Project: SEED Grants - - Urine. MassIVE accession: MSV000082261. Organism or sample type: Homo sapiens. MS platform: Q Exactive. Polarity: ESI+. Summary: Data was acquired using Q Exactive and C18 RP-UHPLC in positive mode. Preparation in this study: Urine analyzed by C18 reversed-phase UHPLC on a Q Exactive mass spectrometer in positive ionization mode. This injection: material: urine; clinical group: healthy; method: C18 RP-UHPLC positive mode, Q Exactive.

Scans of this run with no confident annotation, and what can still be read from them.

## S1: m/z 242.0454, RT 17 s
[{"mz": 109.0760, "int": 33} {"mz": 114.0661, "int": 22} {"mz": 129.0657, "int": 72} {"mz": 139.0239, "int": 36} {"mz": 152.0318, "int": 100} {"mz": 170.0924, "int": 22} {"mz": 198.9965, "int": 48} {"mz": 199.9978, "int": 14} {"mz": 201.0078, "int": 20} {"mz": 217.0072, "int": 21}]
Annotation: Ion formula C8H13NNaO4S+; adduct and structure open. This ion alone may not settle the call.

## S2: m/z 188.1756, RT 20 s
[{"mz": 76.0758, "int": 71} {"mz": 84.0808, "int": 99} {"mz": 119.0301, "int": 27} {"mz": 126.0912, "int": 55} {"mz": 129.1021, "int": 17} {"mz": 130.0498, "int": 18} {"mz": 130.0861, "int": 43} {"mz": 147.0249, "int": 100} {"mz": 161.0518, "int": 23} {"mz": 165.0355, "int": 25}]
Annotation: Ion formula C9H22N3O+; adduct and structure open. Some main peaks are unassigned, so the spectrum may be mixed.

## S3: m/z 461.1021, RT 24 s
[{"mz": 86.0965, "int": 3} {"mz": 132.0654, "int": 8}[C5H10NO3+] {"mz": 139.0239, "int": 9} {"mz": 152.0318, "int": 100}[C5H7NNaO3+] {"mz": 153.0353, "int": 2} {"mz": 166.0723, "int": 2} {"mz": 201.0064, "int": 11} {"mz": 211.0927, "int": 4} {"mz": 242.0456, "int": 23} {"mz": 245.1493, "int": 5}[C11H21N2O4+]]
Annotation: Best ion formula, uncertain: C16H26N2NaO8S2+. Class: Carboxylic acids and derivatives.
Possible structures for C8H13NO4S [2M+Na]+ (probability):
- N-acetylalliin, C=CCS(=O)CC(NC(C)=O)C(=O)O: 22%
- something else: 78%

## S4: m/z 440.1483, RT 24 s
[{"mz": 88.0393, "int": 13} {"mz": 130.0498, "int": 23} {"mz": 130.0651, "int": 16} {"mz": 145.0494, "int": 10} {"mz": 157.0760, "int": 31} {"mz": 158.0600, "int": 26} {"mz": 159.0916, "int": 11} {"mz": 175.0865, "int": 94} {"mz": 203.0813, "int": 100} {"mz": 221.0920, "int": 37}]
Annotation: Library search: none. Formula candidates: C19H26N3O7S+ (score 0.64, explains 95%). If right, neutral C19H25N3O7S, [M+H]+. If C19H26N3O7S+: peaks explained: 221.0920 C11H13N2O3+, 203.0813 C11H11N2O2+, 175.0865 C10H11N2O+, 159.0916 C10H11N2+, 158.0600 C10H8NO+, 157.0760 C10H9N2+, 145.0494 C6H9O4+, 130.0651 C9H8N+, 130.0498 C5H8NO3+, 88.0393 C3H6NO2+.

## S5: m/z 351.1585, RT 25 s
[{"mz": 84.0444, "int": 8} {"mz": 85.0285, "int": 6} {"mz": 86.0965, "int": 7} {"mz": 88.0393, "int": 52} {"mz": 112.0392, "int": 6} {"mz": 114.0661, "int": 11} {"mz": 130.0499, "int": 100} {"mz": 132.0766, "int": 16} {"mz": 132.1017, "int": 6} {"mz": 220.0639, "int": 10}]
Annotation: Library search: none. No confident formula. Small ions: 132.1017 C6H14NO2+, 130.0499 C5H8NO3+, 114.0661 C4H8N3O+, 112.0392 C5H6NO2+, 88.0393 C3H6NO2+, 86.0965 C5H12N+, 85.0285 C4H5O2+, 84.0444 C4H6NO+.

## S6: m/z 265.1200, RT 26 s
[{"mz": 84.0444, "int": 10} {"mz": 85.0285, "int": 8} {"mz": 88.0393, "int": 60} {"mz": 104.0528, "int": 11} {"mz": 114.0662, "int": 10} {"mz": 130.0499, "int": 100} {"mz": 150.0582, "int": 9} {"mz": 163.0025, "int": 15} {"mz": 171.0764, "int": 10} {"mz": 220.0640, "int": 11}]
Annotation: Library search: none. No confident formula. Small ions: 171.0764 C7H11N2O3+, 130.0499 C5H8NO3+, 88.0393 C3H6NO2+, 85.0285 C4H5O2+, 84.0444 C4H6NO+.

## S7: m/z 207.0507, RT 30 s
[{"mz": 61.0110, "int": 4} {"mz": 65.0059, "int": 4}[CH5OS+] {"mz": 75.0265, "int": 13}[C3H7S+] {"mz": 79.0543, "int": 55}[C6H7+] {"mz": 80.0621, "int": 29} {"mz": 87.0263, "int": 22}[C4H7S+] {"mz": 95.0490, "int": 6}[C6H7O+] {"mz": 120.0807, "int": 8} {"mz": 132.0443, "int": 5} {"mz": 143.0524, "int": 100}[C7H11OS+]]
Annotation: C8H15O2S2+; most likely C8H14O2S2 as [M+H]+. No structure assigned.

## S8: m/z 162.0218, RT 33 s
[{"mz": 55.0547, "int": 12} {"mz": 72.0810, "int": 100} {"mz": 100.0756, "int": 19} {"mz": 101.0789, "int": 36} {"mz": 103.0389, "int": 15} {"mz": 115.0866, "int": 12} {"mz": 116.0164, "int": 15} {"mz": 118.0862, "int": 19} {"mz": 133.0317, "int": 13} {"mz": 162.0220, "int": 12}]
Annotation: Ion formula C5H8NO3S+; adduct and structure open. Some main peaks are unassigned, so the spectrum may be mixed.

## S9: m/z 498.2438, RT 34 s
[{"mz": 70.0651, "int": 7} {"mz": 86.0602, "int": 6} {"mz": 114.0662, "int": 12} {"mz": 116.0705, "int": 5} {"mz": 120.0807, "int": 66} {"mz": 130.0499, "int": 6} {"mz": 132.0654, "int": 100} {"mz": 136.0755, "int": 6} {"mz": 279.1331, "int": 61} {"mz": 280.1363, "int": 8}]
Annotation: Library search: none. No confident formula. Small ions: 136.0755 C8H10NO+, 132.0654 C5H10NO3+, 130.0499 C5H8NO3+, 120.0807 C8H10N+, 116.0705 C5H10NO2+, 114.0662 C4H8N3O+, 86.0602 C4H8NO+, 70.0651 C4H8N+. Often a marker: 120.0807 (phenylalanine immonium); isomers are possible.

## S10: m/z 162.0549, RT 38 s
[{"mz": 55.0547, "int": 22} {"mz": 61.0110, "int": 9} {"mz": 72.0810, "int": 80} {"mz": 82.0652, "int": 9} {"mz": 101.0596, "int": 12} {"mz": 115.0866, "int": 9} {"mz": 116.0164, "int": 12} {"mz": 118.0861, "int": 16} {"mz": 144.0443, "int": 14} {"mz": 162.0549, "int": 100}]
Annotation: Best ion formula, uncertain: C9H8NO2+.

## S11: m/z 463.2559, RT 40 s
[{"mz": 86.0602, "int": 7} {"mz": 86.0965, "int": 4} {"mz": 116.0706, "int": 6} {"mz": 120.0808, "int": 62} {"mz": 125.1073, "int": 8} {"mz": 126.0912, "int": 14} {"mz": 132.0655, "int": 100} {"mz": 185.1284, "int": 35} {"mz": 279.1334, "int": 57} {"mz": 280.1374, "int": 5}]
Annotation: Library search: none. No confident formula. Small ions: 132.0655 C5H10NO3+, 126.0912 C7H12NO+, 125.1073 C7H13N2+, 120.0808 C8H10N+, 116.0706 C5H10NO2+, 86.0602 C4H8NO+. Often a marker: 120.0808 (phenylalanine immonium); isomers are possible.

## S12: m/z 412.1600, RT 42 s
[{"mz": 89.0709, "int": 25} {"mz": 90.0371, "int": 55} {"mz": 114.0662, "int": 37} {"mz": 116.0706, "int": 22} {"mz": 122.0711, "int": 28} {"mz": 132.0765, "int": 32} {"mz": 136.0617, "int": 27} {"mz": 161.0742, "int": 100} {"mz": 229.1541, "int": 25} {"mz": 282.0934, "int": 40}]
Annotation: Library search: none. No confident formula. Small ions: 136.0617 C5H6N5+, 122.0711 C6H8N3+, 116.0706 C5H10NO2+, 114.0662 C4H8N3O+, 89.0709 C3H9N2O+. Often a marker: 136.0617 (protonated adenine); isomers are possible.

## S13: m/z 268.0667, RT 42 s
[{"mz": 61.0111, "int": 3} {"mz": 73.0109, "int": 7}[C3H5S+] {"mz": 84.0445, "int": 25}[C4H6NO+] {"mz": 88.0393, "int": 100}[C3H6NO2+] {"mz": 89.0420, "int": 34} {"mz": 112.0393, "int": 6}[C5H6NO2+] {"mz": 121.0140, "int": 70}[C4H9S2+] {"mz": 130.0499, "int": 86}[C5H8NO3+] {"mz": 137.0089, "int": 6}[C4H9OS2+] {"mz": 162.0219, "int": 4}]
Annotation: [M+H]+ of C9H17NO4S2; a weak lead is CSCCCS(=O)CC(NC(C)=O)C(=O)O or something close to it. Class: Carboxylic acids and derivatives.
Possible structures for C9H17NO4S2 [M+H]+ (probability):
- CSCCCS(=O)CC(NC(C)=O)C(=O)O: 35%
- something else: 65%

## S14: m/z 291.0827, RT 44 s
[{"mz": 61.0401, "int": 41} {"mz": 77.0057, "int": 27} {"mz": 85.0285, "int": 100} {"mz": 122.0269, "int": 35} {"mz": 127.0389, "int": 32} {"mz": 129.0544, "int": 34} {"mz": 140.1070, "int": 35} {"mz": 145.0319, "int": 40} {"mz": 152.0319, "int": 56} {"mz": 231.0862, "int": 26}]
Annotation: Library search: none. Formula candidates: C11H19N2O3S2+ (score 0.55, explains 100%). If right, neutral C11H18N2O3S2, [M+H]+. If C11H19N2O3S2+: fragment formulas: 145.0319 C6H9O2S+, 140.1070 C8H14NO+, 129.0544 C6H9O3+, 127.0389 C6H7O3+, 122.0269 C3H8NO2S+, 85.0285 C4H5O2+, 77.0057 C2H5OS+.

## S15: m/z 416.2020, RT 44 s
[{"mz": 61.0400, "int": 29} {"mz": 86.0965, "int": 26}[C5H12N+] {"mz": 114.0662, "int": 24}[C4H8N3O+] {"mz": 125.0707, "int": 13}[C6H9N2O+] {"mz": 127.0389, "int": 24}[C6H7O3+] {"mz": 132.0767, "int": 21}[C4H10N3O2+] {"mz": 162.0552, "int": 26}[C9H8NO2+] {"mz": 180.0653, "int": 67}[C9H10NO3+] {"mz": 222.1601, "int": 100}[C12H20N3O+] {"mz": 240.1707, "int": 88}[C12H22N3O2+]]
Annotation: C18H30N3O8+; most likely C18H29N3O8 as [M+H]+. No structure assigned.
Possible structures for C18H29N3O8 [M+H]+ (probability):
- CCCCCC(=O)NC(COC1OC(C(=O)O)C(O)C(O)C1O)Cc1cnc[nH]1 (in silico): 12%
- something else: 88%

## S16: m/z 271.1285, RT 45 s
[{"mz": 86.0965, "int": 24}[C5H12N+] {"mz": 87.0441, "int": 27}[C4H7O2+] {"mz": 89.0597, "int": 62}[C4H9O2+] {"mz": 103.0389, "int": 100}[C4H7O3+] {"mz": 121.0859, "int": 28}[C5H13O3+] {"mz": 131.0703, "int": 24}[C6H11O3+] {"mz": 133.0859, "int": 52}[C6H13O3+] {"mz": 148.1120, "int": 24}[C10H14N+] {"mz": 207.1233, "int": 33} {"mz": 253.1283, "int": 31}]
Annotation: Best ion formula, uncertain: C12H19N2O5+.

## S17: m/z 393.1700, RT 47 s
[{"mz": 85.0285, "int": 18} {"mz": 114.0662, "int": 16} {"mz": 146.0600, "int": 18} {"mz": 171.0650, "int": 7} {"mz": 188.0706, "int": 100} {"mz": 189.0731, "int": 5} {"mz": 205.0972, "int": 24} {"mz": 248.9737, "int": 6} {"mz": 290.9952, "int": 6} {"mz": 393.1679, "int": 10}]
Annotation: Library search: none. No confident formula. Small ions: 114.0662 C4H8N3O+, 85.0285 C4H5O2+.

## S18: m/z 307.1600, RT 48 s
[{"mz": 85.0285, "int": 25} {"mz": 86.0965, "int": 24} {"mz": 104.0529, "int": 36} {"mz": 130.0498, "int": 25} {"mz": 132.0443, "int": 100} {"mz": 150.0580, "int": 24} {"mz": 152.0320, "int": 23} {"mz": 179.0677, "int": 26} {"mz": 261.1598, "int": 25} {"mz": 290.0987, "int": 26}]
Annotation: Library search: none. No confident formula. Small ions: 130.0498 C5H8NO3+, 86.0965 C5H12N+, 85.0285 C4H5O2+. Often a marker: 86.0965 (leucine or isoleucine immonium); isomers are possible.

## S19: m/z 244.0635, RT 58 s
[{"mz": 61.0400, "int": 6} {"mz": 84.0444, "int": 5}[C4H6NO+] {"mz": 84.0808, "int": 8}[C5H10N+] {"mz": 85.0284, "int": 13}[C4H5O2+] {"mz": 91.0542, "int": 41}[C7H7+] {"mz": 98.0964, "int": 5}[C6H12N+] {"mz": 114.0661, "int": 16} {"mz": 126.0218, "int": 100}[C2H8NO3S+] {"mz": 130.0499, "int": 7}[C5H8NO3+] {"mz": 185.0809, "int": 5}[C9H13O4+]]
Annotation: [M+H]+ of C10H13NO4S; best candidate, uncertain: phenylacetyltaurine, O=C(Cc1ccccc1)NCCS(=O)(=O)O.
Possible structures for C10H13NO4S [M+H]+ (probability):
- phenylacetyltaurine, O=C(Cc1ccccc1)NCCS(=O)(=O)O: 57%
- something else: 43%

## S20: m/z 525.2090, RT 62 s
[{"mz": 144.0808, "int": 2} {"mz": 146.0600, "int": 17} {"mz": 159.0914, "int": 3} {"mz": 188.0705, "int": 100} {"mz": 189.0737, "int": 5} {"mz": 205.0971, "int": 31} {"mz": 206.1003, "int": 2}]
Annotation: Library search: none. No confident formula.

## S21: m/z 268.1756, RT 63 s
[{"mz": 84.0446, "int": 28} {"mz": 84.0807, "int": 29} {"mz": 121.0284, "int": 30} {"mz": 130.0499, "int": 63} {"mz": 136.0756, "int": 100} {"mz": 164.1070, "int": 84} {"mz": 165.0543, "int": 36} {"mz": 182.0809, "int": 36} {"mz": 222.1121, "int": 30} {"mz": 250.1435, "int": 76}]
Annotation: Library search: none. No confident formula.

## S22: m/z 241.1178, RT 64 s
[{"mz": 59.0495, "int": 29}[C3H7O+] {"mz": 67.0545, "int": 17}[C5H7+] {"mz": 84.0444, "int": 29}[C4H6NO+] {"mz": 95.0491, "int": 34}[C6H7O+] {"mz": 103.0389, "int": 22}[C4H7O3+] {"mz": 103.0753, "int": 100}[C5H11O2+] {"mz": 105.0370, "int": 16} {"mz": 129.0655, "int": 13}[C5H9N2O2+] {"mz": 130.0498, "int": 73}[C5H8NO3+] {"mz": 180.0653, "int": 16}[C9H10NO3+]]
Annotation: [M+H]+ of C11H16N2O4; best candidate, uncertain: CC=CC=CC(=O)NC(CCC(N)=O)C(=O)O.
Possible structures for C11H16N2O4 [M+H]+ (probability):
- CC=CC=CC(=O)NC(CCC(N)=O)C(=O)O: 63%
- something else: 37%

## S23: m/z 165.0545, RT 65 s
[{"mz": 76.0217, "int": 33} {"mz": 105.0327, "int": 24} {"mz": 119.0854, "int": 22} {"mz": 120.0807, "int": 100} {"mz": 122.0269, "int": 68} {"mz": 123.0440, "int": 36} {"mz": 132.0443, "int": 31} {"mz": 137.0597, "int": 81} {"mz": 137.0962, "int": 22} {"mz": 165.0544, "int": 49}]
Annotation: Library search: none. No confident formula. Neutral losses: CO to 137.0597, C2H2O to 123.0440, C2H4O2 to 105.0327. Small ions: 123.0440 C7H7O2+.

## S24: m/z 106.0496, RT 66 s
[{"mz": 53.0391, "int": 4} {"mz": 58.0655, "int": 5} {"mz": 59.0688, "int": 5} {"mz": 60.0448, "int": 100}[C2H6NO+] {"mz": 62.9903, "int": 4} {"mz": 77.0129, "int": 3} {"mz": 79.0543, "int": 7} {"mz": 88.0393, "int": 20}[C3H6NO2+] {"mz": 95.0490, "int": 23} {"mz": 106.0501, "int": 6}[precursor]]
Annotation: [M+H]+ of C3H7NO3, probably SERINE, NC(CO)C(=O)O.
Possible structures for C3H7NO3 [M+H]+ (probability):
- SERINE, NC(CO)C(=O)O: 81%
- something else: 19%

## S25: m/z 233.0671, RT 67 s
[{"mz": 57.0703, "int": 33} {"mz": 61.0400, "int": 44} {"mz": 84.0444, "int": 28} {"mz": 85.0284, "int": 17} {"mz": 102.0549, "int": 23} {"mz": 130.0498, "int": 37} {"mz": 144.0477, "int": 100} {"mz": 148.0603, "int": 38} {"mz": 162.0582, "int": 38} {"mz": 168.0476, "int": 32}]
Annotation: Best ion formula, uncertain: C9H14NO4S+. What was isolated is the M+1 isotope of that ion.

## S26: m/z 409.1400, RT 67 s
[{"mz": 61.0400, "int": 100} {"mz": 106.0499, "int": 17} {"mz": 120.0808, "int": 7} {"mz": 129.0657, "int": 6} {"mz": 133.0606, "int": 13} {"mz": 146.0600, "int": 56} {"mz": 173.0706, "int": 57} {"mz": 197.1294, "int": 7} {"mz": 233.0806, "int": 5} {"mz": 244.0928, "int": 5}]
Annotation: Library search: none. No confident formula. Small ions: 129.0657 C5H9N2O2+, 120.0808 C8H10N+, 106.0499 C3H8NO3+.

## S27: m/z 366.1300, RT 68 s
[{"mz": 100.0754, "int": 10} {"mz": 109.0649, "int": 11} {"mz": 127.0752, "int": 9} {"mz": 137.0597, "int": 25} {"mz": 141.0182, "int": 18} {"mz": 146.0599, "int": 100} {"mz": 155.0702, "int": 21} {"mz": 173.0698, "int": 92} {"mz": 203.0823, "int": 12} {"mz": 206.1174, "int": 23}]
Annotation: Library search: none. No confident formula. Small ions: 155.0702 C8H11O3+, 141.0182 C6H5O4+, 127.0752 C7H11O2+, 109.0649 C7H9O+, 100.0754 C5H10NO+.

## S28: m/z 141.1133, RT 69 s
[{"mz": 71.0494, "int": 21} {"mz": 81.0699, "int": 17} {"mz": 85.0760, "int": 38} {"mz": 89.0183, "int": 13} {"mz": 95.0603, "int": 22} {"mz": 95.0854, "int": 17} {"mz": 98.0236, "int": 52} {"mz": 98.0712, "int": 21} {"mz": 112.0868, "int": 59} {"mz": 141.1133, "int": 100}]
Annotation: [M+H]+ of C6H12N4; a weak lead is Methenamine, C1N2CN3CN1CN(C2)C3 or something close to it.

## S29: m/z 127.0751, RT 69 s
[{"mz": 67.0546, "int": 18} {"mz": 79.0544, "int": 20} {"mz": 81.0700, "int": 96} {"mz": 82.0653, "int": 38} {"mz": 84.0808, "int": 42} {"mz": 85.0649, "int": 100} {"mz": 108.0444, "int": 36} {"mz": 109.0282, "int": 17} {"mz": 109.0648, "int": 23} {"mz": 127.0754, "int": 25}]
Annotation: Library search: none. No confident formula. Neutral losses: H2O to 109.0648, C2H2O to 85.0649, CH2O2 to 81.0700, C2H4O2 to 67.0546. Small ions: 109.0648 C7H9O+, 85.0649 C5H9O+, 82.0653 C5H8N+, 81.0700 C6H9+, 79.0544 C6H7+, 67.0546 C5H7+.

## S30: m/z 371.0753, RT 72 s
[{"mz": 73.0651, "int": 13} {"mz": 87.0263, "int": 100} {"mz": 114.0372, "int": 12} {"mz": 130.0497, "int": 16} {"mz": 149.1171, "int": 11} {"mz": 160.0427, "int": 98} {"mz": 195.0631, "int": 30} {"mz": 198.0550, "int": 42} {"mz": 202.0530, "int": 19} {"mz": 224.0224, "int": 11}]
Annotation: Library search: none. No confident formula. Small ions: 149.1171 C7H17O3+, 130.0497 C5H8NO3+, 73.0651 C4H9O+.

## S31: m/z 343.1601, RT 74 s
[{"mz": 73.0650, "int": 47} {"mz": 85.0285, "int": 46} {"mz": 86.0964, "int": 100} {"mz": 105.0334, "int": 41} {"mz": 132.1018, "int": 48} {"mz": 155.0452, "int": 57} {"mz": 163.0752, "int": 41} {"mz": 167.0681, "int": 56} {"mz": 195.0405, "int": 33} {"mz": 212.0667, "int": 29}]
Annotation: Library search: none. No confident formula. Small ions: 155.0452 C6H7N2O3+, 132.1018 C6H14NO2+, 86.0964 C5H12N+, 85.0285 C4H5O2+, 73.0650 C4H9O+. Often a marker: 86.0964 (leucine or isoleucine immonium); isomers are possible.

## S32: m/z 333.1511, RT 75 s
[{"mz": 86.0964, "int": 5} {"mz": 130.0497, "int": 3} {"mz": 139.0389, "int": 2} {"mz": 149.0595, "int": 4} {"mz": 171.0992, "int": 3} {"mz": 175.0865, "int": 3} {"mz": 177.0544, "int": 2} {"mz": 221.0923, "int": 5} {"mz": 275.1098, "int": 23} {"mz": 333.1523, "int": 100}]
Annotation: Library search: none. No confident formula. Neutral losses: C6H10O5 to 171.0992. Small ions: 139.0389 C7H7O3+, 130.0497 C5H8NO3+, 86.0964 C5H12N+. Often a marker: 86.0964 (leucine or isoleucine immonium); isomers are possible.

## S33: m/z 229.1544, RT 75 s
[{"mz": 70.0654, "int": 92}[C4H8N+] {"mz": 83.0493, "int": 19}[C5H7O+] {"mz": 86.0965, "int": 63}[C5H12N+] {"mz": 116.0706, "int": 100}[C5H10NO2+] {"mz": 132.0655, "int": 19}[C5H10NO3+] {"mz": 137.0596, "int": 10}[C8H9O2+] {"mz": 142.0862, "int": 11}[C7H12NO2+] {"mz": 158.9880, "int": 14} {"mz": 201.0096, "int": 9} {"mz": 229.1545, "int": 84}[precursor]]
Annotation: [M+H]+ of C11H20N2O3; a weak lead is H-Ile-Pro-OH, CCC(C)C(N)C(=O)N1CCCC1C(=O)O or something close to it.

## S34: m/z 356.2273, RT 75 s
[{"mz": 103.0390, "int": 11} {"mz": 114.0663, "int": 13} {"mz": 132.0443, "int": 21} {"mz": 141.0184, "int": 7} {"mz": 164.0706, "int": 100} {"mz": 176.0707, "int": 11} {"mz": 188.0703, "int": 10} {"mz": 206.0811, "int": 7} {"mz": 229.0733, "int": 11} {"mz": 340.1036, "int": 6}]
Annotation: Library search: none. Formula candidates: C15H34NO8+ (score 0.37, explains 59%). Small ions: 141.0184 C6H5O4+, 114.0663 C4H8N3O+, 103.0390 C4H7O3+.
